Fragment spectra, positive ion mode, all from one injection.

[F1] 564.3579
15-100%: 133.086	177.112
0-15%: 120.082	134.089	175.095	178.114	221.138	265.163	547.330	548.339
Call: [M+NH4]+ of C24H50O13, probably dodecaethylene glycol, OCCOCCOCCOCCOCCOCCOCCOCCOCCOCCOCCOCCO. Class: Organooxygen compounds. Confidence 0.77. Retention 237 s.
Chance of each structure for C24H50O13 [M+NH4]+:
0.77 dodecaethylene glycol, OCCOCCOCCOCCOCCOCCOCCOCCOCCOCCOCCOCCO
0.23 not listed
Peak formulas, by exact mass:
133.086: C6H13O3+
175.095: C8H15O4+
177.112: C8H17O4+
221.138: C10H21O5+
265.163: C12H25O6+
547.330: C24H51O13+ (NH3 lost)

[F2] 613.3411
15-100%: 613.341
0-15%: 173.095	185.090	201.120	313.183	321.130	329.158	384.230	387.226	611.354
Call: Ion formula C26H54NaO14+; adduct and structure open. Another ion of the same compound would help confirm this. Retention 246 s.

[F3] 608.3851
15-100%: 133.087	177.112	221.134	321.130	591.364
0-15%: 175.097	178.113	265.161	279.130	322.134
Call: [M+NH4]+ of C26H54O14, probably HO-PEG13-OH, OCCOCCOCCOCCOCCOCCOCCOCCOCCOCCOCCOCCOCCO. Confidence 0.79. Retention 246 s.
Chance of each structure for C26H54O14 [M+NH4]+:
0.79 HO-PEG13-OH, OCCOCCOCCOCCOCCOCCOCCOCCOCCOCCOCCOCCOCCO
0.21 not listed
Peak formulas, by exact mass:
133.087: C6H13O3+
175.097: C8H15O4+
177.112: C8H17O4+
221.134: C17H17+
265.161: C19H21O+
591.364: C26H55O14+ (NH3 lost)

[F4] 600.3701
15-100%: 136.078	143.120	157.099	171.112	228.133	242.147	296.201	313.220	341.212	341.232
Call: C27H50N7O8+; most likely C27H49N7O8 as [M+H]+. No structure assigned. This scan alone may not settle the call. Confidence 0.92. Retention 248 s.
Peak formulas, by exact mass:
136.078: C8H10NO+
143.120: C7H15N2O+
157.099: C7H13N2O2+
171.112: C8H15N2O2+
242.147: C6H20N5O5+

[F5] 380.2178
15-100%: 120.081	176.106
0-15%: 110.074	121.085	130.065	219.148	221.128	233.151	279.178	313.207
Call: C19H30N3O5+; most likely C19H29N3O5 as [M+H]+. No structure assigned. This scan alone may not settle the call. Confidence 0.73. Retention 248 s.
Chance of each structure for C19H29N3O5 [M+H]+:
0.14 Thr-Phe-Ile, CCC(C)C(NC(=O)C(Cc1ccccc1)NC(=O)C(N)C(C)O)C(=O)O
0.09 Phe-Thr-Ile, CCC(C)C(NC(=O)C(NC(=O)C(N)Cc1ccccc1)C(C)O)C(=O)O
0.07 Phe-Ile-Thr, CCC(C)C(NC(=O)C(N)Cc1ccccc1)C(=O)NC(C(=O)O)C(C)O
0.04 Thr-Phe-Leu, CC(C)CC(NC(=O)C(Cc1ccccc1)NC(=O)C(N)C(C)O)C(=O)O
0.04 Phe-Thr-Leu, CC(C)CC(NC(=O)C(NC(=O)C(N)Cc1ccccc1)C(C)O)C(=O)O
0.62 not listed
Peak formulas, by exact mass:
120.081: C8H10N+
130.065: C9H8N+
176.106: C11H14NO+
219.148: C13H19N2O+ (C6H11NO4 lost)
221.128: C12H17N2O2+ (C7H13NO3 lost)
233.151: C10H21N2O4+ (C9H9NO lost)

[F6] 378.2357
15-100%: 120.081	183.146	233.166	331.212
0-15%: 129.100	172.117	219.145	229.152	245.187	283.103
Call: C20H32N3O4+; most likely C20H31N3O4 as [M+H]+. No structure assigned. This scan alone may not settle the call. Confidence 0.74. Retention 250 s.
Chance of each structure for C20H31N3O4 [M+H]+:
0.19 Phe-Val-Ile, CCC(C)C(NC(=O)C(NC(=O)C(N)Cc1ccccc1)C(C)C)C(=O)O
0.08 Phe-Val-Leu, CC(C)CC(NC(=O)C(NC(=O)C(N)Cc1ccccc1)C(C)C)C(=O)O
0.07 Val-Phe-Ile, CCC(C)C(NC(=O)C(Cc1ccccc1)NC(=O)C(N)C(C)C)C(=O)O
0.06 Leu-Phe-Val, CC(C)CC(N)C(=O)NC(Cc1ccccc1)C(=O)NC(C(=O)O)C(C)C
0.04 Val-Phe-Leu, CC(C)CC(NC(=O)C(Cc1ccccc1)NC(=O)C(N)C(C)C)C(=O)O
0.56 not listed
Peak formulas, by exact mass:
120.081: C8H10N+
233.166: C14H21N2O+ (C6H11NO3 lost)
245.187: C12H25N2O3+ (C8H7NO lost)

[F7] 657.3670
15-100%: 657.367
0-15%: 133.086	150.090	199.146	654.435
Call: [M+Na]+ of C28H58O15, probably HO-PEG14-OH, OCCOCCOCCOCCOCCOCCOCCOCCOCCOCCOCCOCCOCCOCCO. Another ion of the same compound would help confirm this. Confidence 0.79. Retention 252 s.
Peak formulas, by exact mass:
133.086: C6H13O3+
657.367: C28H58NaO15+ precursor

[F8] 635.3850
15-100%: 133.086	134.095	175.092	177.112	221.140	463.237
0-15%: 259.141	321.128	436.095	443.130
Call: [M+H]+ of C28H58O15, probably HO-PEG14-OH, OCCOCCOCCOCCOCCOCCOCCOCCOCCOCCOCCOCCOCCOCCO. Confidence 0.85. Retention 253 s.
Chance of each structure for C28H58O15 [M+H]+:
0.85 HO-PEG14-OH, OCCOCCOCCOCCOCCOCCOCCOCCOCCOCCOCCOCCOCCOCCO
0.15 not listed
Peak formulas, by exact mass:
133.086: C6H13O3+
177.112: C8H17O4+
221.140: C10H21O5+
463.237: C18H39O13+ (C10H20O2 lost)

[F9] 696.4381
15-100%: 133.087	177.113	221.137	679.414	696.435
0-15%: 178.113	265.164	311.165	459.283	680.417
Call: [M+NH4]+ of C30H62O16, probably HO-PEG15-OH, OCCOCCOCCOCCOCCOCCOCCOCCOCCOCCOCCOCCOCCOCCOCCO. Confidence 0.85. Retention 259 s.
Chance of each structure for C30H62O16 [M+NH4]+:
0.85 HO-PEG15-OH, OCCOCCOCCOCCOCCOCCOCCOCCOCCOCCOCCOCCOCCOCCOCCO
0.15 not listed
Peak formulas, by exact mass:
133.087: C6H13O3+
177.113: C8H17O4+
221.137: C10H21O5+
265.164: C12H25O6+
311.165: C20H23O3+
459.283: C20H43O11+
679.414: C30H63O16+ (NH3 lost)
696.435: C30H66NO16+ precursor

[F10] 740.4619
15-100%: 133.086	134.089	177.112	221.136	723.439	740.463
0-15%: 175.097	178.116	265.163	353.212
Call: Likely HO-PEG16-OH, OCCOCCOCCOCCOCCOCCOCCOCCOCCOCCOCCOCCOCCOCCOCCOCCO or a close isomer (C32H66O17, [M+NH4]+). Confidence 0.71. Retention 266 s.
Chance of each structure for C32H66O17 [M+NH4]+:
0.46 HO-PEG16-OH, OCCOCCOCCOCCOCCOCCOCCOCCOCCOCCOCCOCCOCCOCCOCCOCCO
0.05 CCOC(O)COCCOCCOCCOCCOCCOCCOCCOCCOCCOCCOCCOCCOCCOCCO
0.49 not listed
Peak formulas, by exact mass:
133.086: C6H13O3+
175.097: C8H15O4+
177.112: C8H17O4+
265.163: C12H25O6+
353.212: C23H29O3+
723.439: C32H67O17+ (NH3 lost)
740.463: C32H70NO17+ precursor

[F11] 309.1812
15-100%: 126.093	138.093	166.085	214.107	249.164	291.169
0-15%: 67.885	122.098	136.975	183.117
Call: Tentative composition C16H25N2O4+. This scan alone may not settle the call. Retention 270 s.

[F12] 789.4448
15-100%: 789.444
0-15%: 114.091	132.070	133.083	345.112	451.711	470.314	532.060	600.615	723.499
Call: Tentative composition C34H70NaO18+. Another ion of the same compound would help confirm this. Retention 272 s.

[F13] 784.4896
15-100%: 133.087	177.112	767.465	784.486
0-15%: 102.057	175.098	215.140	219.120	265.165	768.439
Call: [M+NH4]+ of C34H70O18, probably HO-PEG17-OH, OCCOCCOCCOCCOCCOCCOCCOCCOCCOCCOCCOCCOCCOCCOCCOCCOCCO. Confidence 0.83. Retention 272 s.
Chance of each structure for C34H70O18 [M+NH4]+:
0.83 HO-PEG17-OH, OCCOCCOCCOCCOCCOCCOCCOCCOCCOCCOCCOCCOCCOCCOCCOCCOCCO
0.17 not listed
Peak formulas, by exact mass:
133.087: C6H13O3+
175.098: C8H15O4+
177.112: C8H17O4+
219.120: C17H15+
265.165: C12H25O6+
767.465: C34H71O18+ (NH3 lost)
784.486: C34H74NO18+ precursor

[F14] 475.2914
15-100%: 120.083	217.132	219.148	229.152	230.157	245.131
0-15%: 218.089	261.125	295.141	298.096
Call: C25H39N4O5+; most likely C25H38N4O5 as [M+H]+. No structure assigned. This scan alone may not settle the call. Confidence 0.93. Retention 276 s.
Chance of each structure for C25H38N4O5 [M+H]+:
0.11 CCC(C)C(NC(=O)C1CCCN1C(=O)C(Cc1ccccc1)NC(=O)C(N)C(C)C)C(=O)O (in silico)
0.04 CC(C)CC(NC(=O)C1CCCN1C(=O)C(Cc1ccccc1)NC(=O)C(N)C(C)C)C(=O)O (in silico)
0.85 not listed
Peak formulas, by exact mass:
120.083: C8H10N+
295.141: C13H19N4O4+ (C12H20O lost)

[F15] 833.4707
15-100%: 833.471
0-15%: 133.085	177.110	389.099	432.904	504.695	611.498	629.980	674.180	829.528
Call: Tentative composition C36H74NaO19+. Another ion of the same compound would help confirm this. Retention 277 s.

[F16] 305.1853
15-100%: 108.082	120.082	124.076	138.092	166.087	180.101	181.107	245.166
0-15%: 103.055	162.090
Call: C17H25N2O3+; most likely C17H24N2O3 as [M+H]+. No structure assigned. This scan alone may not settle the call. Confidence 0.71. Retention 279 s.
Peak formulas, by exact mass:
103.055: C8H7+
108.082: C7H10N+ (C10H15NO3 lost)
120.082: C8H10N+ (C9H15NO3 lost)
124.076: C7H10NO+ (C10H15NO2 lost)
138.092: C8H12NO+ (C9H13NO2 lost)
162.090: C10H12NO+ (C7H13NO2 lost)
166.087: C9H12NO2+ (C8H13NO lost)
180.101: C10H14NO2+ (C7H11NO lost)
245.166: C15H21N2O+ (C2H4O2 lost)

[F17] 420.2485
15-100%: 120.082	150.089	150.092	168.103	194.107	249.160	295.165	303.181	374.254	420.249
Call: C22H34N3O5+; most likely C22H33N3O5 as [M+H]+. No structure assigned. This scan alone may not settle the call. Confidence 0.70. Retention 285 s.
Chance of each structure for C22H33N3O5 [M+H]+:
0.24 CN(Cc1ccccc1)C(=O)CC1OC(CNC(=O)NC2CCCCC2)C(O)C1O
0.05 CCCCC(NC=O)C(=O)NC(CC(C)C)C(=O)NC(Cc1ccccc1)C(=O)O
0.71 not listed
Peak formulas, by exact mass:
120.082: C8H10N+
150.089: C4H12N3O3+
150.092: C9H12NO+
168.103: C9H14NO2+
249.160: C14H21N2O2+ (C8H13NO3 lost)
295.165: C15H23N2O4+ (C7H11NO lost)
420.249: C22H34N3O5+ precursor

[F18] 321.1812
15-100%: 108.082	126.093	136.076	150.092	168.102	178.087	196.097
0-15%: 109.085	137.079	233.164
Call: C17H25N2O4+; most likely C17H24N2O4 as [M+H]+. No structure assigned. Confidence 0.89. Retention 305 s.
Peak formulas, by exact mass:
108.082: C7H10N+
126.093: C7H12NO+ (C10H13NO3 lost)
136.076: C8H10NO+ (C9H15NO3 lost)
150.092: C9H12NO+ (C8H13NO3 lost)
168.102: C9H14NO2+ (C8H11NO2 lost)
178.087: C10H12NO2+ (C7H13NO2 lost)
196.097: C10H14NO3+ (C7H11NO lost)
233.164: C14H21N2O+ (C3H4O3 lost)

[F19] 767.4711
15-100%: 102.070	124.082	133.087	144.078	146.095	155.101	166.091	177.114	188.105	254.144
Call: [M+H]+ of C34H70O18; a weak lead is HO-PEG17-OH, OCCOCCOCCOCCOCCOCCOCCOCCOCCOCCOCCOCCOCCOCCOCCOCCOCCO or something close to it. This scan alone may not settle the call. Confidence 0.58. Retention 416 s.
Chance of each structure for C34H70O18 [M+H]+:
0.32 HO-PEG17-OH, OCCOCCOCCOCCOCCOCCOCCOCCOCCOCCOCCOCCOCCOCCOCCOCCOCCO
0.68 not listed
Peak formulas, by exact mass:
133.087: C6H13O3+
177.114: C8H17O4+

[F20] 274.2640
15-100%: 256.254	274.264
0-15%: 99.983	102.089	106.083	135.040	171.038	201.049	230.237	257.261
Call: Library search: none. No formula scored well. Mass differences fit H2O to 256.254. Retention 421 s.

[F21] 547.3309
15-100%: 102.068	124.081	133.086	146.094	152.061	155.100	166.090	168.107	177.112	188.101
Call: Likely dodecaethylene glycol, OCCOCCOCCOCCOCCOCCOCCOCCOCCOCCOCCOCCO or a close isomer (C24H50O13, [M+H]+). Confidence 0.77. Retention 437 s.
Chance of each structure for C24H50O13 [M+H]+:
0.43 dodecaethylene glycol, OCCOCCOCCOCCOCCOCCOCCOCCOCCOCCOCCOCCO
0.57 not listed
Peak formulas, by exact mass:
133.086: C6H13O3+
177.112: C8H17O4+

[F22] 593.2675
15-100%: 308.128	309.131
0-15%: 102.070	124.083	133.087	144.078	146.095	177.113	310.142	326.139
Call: Tentative composition C34H38N2NaO6+. This scan alone may not settle the call. Confidence 0.83. Retention 459 s.

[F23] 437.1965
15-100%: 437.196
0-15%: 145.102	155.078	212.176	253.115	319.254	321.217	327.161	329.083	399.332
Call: Tentative composition C24H30NaO6+. This scan alone may not settle the call. Retention 461 s.

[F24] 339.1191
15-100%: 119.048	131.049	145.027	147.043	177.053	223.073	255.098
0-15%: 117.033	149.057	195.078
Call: Likely Demethoxycurcumin, COc1cc(C=CC(=O)CC(=O)C=Cc2ccc(O)cc2)ccc1O or a close isomer (C20H18O5, [M+H]+). This scan alone may not settle the call. Confidence 0.77. Retention 471 s.
Chance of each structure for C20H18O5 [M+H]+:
0.21 Demethoxycurcumin, COc1cc(C=CC(=O)CC(=O)C=Cc2ccc(O)cc2)ccc1O
0.13 COc1cc(C=CC(=O)CC(=O)C=Cc2cccc(O)c2)ccc1O
0.08 COc1cccc(C=CC(=O)CC(=O)C=Cc2ccc(O)cc2)c1O
0.07 COc1ccc(C=CC(=O)CC(=O)C=Cc2ccc(O)cc2)cc1O
0.06 COc1ccc(O)c(C=CC(=O)CC(=O)C=Cc2ccc(O)cc2)c1
0.45 not listed
Peak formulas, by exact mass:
117.033: C8H5O+
119.048: C8H7O+
131.049: C9H7O+
145.027: C9H5O2+ (C11H14O3 lost)
147.043: C9H7O2+ (C11H12O3 lost)

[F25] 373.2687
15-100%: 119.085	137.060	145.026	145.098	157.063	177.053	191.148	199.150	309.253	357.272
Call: Ion formula C24H37O3+; adduct and structure open. This scan alone may not settle the call. Much of the strong signal is not assigned to this ion. Retention 471 s.

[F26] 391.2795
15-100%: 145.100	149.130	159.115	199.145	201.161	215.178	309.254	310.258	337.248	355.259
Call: Ion formula C24H39O4+; adduct and structure open. This scan alone may not settle the call. Much of the strong signal is not assigned to this ion. Retention 471 s.

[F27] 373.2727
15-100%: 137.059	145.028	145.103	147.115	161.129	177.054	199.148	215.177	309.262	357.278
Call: Tentative composition C24H37O3+. Much of the strong signal is not assigned to this ion. Retention 472 s.

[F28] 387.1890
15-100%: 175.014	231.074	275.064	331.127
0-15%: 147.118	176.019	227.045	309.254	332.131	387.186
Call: Tentative composition C21H27N2O5+. This scan alone may not settle the call. Confidence 0.71. Retention 474 s.
Peak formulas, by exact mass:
147.118: C11H15+
227.045: C12H7N2O3+ (C9H20O2 lost)
275.064: C13H11N2O5+ (C8H16 lost)
331.127: C17H19N2O5+ (C4H8 lost)

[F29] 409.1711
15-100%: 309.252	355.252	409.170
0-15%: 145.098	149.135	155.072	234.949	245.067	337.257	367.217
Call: Tentative composition C21H26N2NaO5+. Another ion of the same compound would help confirm this. Retention 474 s.

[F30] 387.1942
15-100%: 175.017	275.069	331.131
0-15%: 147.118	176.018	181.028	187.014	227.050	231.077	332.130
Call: Tentative composition C19H32O6P+. Retention 475 s.

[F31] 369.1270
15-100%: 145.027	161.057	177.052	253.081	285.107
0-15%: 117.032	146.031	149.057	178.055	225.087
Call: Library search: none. Formula candidates: C16H21N2O8+ (98% of fragment height). Retention 478 s.

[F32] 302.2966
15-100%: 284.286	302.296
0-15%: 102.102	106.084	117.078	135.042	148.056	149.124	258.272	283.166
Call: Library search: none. No formula scored well. Mass differences fit H2O to 284.286. Small ions: 102.102 C4H12N3+. Retention 480 s.

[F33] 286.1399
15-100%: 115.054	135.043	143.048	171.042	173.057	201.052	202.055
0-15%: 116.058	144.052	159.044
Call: Tentative composition C17H20NO3+. This scan alone may not settle the call. Much of the strong signal is not assigned to this ion. Retention 488 s.

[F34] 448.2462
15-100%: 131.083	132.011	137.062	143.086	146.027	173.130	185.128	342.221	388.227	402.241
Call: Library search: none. Formula candidates: C20H38N3O6S+ (100% of fragment height). Mass differences fit CH2O2 to 402.241, C2H4O2 to 388.227. Retention 498 s.

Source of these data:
Source: Homo sapiens
Mass spectrometer: maXis
Study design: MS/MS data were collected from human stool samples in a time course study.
Material: stool
Method: maXis instrument, MS/MS
Data set: Human Stool Study from Human Stool
